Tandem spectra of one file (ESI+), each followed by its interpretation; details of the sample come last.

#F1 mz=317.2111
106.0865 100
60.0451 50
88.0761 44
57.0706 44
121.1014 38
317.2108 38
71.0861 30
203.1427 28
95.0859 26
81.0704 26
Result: Small ions: 106.0865 C4H12NO2+, 95.0859 C7H11+, 88.0761 C4H10NO+, 81.0704 C6H9+, 71.0861 C5H11+. Eluted at 5.1 min.

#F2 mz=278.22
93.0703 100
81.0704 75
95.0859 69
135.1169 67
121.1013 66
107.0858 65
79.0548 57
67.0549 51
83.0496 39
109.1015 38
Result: Ion formula probably C18H29O2+. The selected precursor is its M+1 isotope peak. (p = 0.80). Eluted at 5.3 min.

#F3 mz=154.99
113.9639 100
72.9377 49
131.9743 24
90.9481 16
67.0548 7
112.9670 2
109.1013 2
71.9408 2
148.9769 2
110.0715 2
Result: Reads as inorganic or metal-containing ion. (p = 0.80). Eluted at 5.0 min.

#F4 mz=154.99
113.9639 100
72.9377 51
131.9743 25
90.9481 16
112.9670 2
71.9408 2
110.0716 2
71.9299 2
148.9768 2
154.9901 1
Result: Reads as inorganic or metal-containing ion. (p = 0.80). Eluted at 5.1 min.

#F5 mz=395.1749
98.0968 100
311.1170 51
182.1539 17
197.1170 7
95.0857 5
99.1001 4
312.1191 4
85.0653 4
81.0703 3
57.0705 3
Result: Small ions: 98.0968 C6H12N+. Eluted at 5.2 min.

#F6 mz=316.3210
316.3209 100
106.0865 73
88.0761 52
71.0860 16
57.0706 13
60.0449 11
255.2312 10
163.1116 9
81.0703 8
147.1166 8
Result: Small ions: 106.0865 C4H12NO2+, 88.0761 C4H10NO+, 81.0703 C6H9+, 71.0860 C5H11+, 60.0449 C2H6NO+. Eluted at 5.3 min.

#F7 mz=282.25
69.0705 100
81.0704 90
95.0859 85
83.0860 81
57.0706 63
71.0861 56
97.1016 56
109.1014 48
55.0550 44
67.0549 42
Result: Small ions: 81.0704 C6H9+, 71.0861 C5H11+, 69.0705 C5H9+, 67.0549 C5H7+. Eluted at 5.2 min.

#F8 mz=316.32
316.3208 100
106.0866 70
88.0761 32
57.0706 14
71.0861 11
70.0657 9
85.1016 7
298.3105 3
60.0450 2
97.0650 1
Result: Small ions: 106.0866 C4H12NO2+, 88.0761 C4H10NO+, 85.1016 C6H13+, 71.0861 C5H11+, 70.0657 C4H8N+. Eluted at 5.2 min.

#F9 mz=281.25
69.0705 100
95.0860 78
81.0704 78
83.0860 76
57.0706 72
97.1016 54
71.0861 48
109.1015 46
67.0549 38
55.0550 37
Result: Small ions: 83.0860 C6H11+, 81.0704 C6H9+, 71.0861 C5H11+, 69.0705 C5H9+, 67.0549 C5H7+. Eluted at 5.2 min.

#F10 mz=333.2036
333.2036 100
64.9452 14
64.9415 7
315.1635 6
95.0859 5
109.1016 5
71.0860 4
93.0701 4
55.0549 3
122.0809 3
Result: Small ions: 122.0809 C4H12NO3+, 109.1016 C8H13+, 95.0859 C7H11+, 93.0701 C7H9+, 71.0860 C5H11+, 55.0549 C4H7+. Eluted at 5.2 min.

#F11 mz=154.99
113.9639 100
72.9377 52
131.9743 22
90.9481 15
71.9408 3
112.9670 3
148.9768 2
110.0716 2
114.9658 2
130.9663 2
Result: Reads as inorganic or metal-containing ion. (p = 0.80). Eluted at 5.2 min.

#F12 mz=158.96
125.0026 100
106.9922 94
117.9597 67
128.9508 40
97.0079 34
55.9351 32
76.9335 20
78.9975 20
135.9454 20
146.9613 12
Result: Likely calcium adduct ion: CaC4H2NO2Na+. (p = 0.69). Eluted at 5.1 min.

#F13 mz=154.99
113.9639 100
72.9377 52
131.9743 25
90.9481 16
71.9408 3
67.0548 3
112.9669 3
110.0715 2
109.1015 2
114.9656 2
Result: Reads as inorganic or metal-containing ion. (p = 0.80). Eluted at 5.3 min.

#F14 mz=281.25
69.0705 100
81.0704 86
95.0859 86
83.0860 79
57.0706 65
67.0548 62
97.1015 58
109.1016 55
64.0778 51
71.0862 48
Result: Small ions: 81.0704 C6H9+, 71.0862 C5H11+, 69.0705 C5H9+, 67.0548 C5H7+. Eluted at 5.3 min.

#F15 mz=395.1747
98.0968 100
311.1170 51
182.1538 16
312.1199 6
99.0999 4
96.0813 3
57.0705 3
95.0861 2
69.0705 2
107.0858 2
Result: Small ions: 98.0968 C6H12N+. Eluted at 5.3 min.

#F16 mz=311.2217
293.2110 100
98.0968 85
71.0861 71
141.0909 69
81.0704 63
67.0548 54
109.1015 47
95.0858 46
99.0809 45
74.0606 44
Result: Small ions: 141.0909 C8H13O2+, 109.1015 C8H13+, 99.0809 C6H11O+, 98.0968 C6H12N+, 95.0858 C7H11+, 81.0704 C6H9+, 74.0606 C3H8NO+, 71.0861 C5H11+, 67.0548 C5H7+. Eluted at 5.2 min.

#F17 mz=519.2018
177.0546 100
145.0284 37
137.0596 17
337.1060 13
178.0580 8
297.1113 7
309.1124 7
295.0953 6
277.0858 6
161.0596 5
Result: Unknown. Eluted at 5.2 min.

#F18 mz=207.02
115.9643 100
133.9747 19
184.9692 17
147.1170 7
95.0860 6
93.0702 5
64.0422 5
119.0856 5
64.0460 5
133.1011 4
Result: Reads as inorganic or metal-containing ion. A better scan would help confirm this. (p = 0.78). Eluted at 5.3 min.

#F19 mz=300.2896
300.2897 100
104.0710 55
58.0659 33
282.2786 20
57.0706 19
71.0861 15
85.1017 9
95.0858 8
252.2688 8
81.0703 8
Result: Small ions: 104.0710 C4H10NO2+, 95.0858 C7H11+, 85.1017 C6H13+, 81.0703 C6H9+, 71.0861 C5H11+. Eluted at 5.3 min.

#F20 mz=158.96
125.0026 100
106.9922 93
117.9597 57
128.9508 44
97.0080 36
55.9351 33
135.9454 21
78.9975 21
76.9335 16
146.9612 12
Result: Likely calcium adduct ion: CaC4H2NO2Na+. (p = 0.69). Eluted at 5.1 min.

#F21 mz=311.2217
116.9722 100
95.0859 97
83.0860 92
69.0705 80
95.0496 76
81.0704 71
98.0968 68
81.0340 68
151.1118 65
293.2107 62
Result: Small ions: 151.1118 C10H15O+, 98.0968 C6H12N+, 95.0859 C7H11+, 95.0496 C6H7O+, 83.0860 C6H11+, 81.0704 C6H9+, 81.0340 C5H5O+, 69.0705 C5H9+. Eluted at 5.3 min.

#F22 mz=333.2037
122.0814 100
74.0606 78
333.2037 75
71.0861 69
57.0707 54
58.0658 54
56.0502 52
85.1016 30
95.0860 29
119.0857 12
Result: Small ions: 122.0814 C4H12NO3+, 119.0857 C9H11+, 95.0860 C7H11+, 85.1016 C6H13+, 74.0606 C3H8NO+, 71.0861 C5H11+. Eluted at 5.2 min.

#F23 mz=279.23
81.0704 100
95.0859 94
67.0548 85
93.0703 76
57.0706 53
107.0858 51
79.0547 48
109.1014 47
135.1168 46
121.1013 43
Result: Small ions: 135.1168 C10H15+, 79.0547 C6H7+, 67.0548 C5H7+. Eluted at 5.3 min.

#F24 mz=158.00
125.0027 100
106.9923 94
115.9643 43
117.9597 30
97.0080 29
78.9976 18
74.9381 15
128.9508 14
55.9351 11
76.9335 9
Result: Reads as inorganic or metal-containing ion. A better scan would help confirm this. (p = 0.78). Eluted at 5.3 min.

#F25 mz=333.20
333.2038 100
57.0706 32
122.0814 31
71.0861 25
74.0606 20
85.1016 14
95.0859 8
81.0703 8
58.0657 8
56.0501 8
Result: Small ions: 122.0814 C4H12NO3+, 95.0859 C7H11+, 85.1016 C6H13+, 81.0703 C6H9+, 74.0606 C3H8NO+, 71.0861 C5H11+, 58.0657 C3H8N+, 56.0501 C3H6N+. Eluted at 5.1 min.

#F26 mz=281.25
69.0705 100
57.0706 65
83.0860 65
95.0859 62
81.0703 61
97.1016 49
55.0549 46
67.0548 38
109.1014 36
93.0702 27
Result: Small ions: 81.0703 C6H9+, 69.0705 C5H9+, 67.0548 C5H7+. Eluted at 5.0 min.

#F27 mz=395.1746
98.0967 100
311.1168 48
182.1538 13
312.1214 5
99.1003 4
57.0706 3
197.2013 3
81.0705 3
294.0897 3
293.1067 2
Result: Small ions: 98.0967 C6H12N+. Eluted at 5.1 min.

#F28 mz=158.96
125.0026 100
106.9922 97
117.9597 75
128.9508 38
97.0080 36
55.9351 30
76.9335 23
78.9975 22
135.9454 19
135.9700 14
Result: Likely calcium adduct ion: CaC4H2NO2Na+. (p = 0.69). Eluted at 5.3 min.

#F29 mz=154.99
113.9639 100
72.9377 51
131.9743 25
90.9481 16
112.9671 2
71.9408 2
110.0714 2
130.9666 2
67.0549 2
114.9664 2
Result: Reads as inorganic or metal-containing ion. (p = 0.80). Eluted at 5.2 min.

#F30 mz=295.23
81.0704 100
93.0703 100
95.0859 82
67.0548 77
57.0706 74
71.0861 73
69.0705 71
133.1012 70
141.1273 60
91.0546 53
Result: Small ions: 95.0859 C7H11+, 93.0703 C7H9+, 91.0546 C7H7+, 81.0704 C6H9+, 71.0861 C5H11+, 69.0705 C5H9+, 67.0548 C5H7+. Eluted at 5.1 min.

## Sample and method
Sample origin: Euphorbiaceae
MS platform: Q-Exactive Plus
Study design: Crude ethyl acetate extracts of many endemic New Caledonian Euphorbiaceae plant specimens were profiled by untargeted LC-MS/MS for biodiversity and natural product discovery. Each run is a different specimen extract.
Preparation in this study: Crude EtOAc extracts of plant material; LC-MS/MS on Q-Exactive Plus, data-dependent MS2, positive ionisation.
Method: Q-Exactive Plus, ddMS2, positive mode
Extract: ethyl acetate
Setting: New Caledonia
Material: plant crude extract
Title: New Caledonian Euphorbiaceae part2
Accession: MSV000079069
